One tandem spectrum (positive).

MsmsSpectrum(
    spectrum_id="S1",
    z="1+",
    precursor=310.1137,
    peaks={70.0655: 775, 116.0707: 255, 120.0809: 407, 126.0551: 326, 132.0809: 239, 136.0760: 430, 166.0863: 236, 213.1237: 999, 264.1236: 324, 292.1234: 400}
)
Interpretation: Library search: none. No formula scored well. By mass alone: 126.0551 C6H8NO2+, 116.0707 C5H10NO2+, 70.0655 C4H8N+. RT 0.4 min.

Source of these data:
Organism: Homo sapiens
Acquired on: Q Exactive
Time: day 32
Clinical group: Staphylococcus aureus device infection
Method: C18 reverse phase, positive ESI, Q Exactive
Treatment: bacteriophage therapy with antibiotics
Extract: methanol-water (4:1)
Material: saliva swab
Data set: Bacteriophage
Accession: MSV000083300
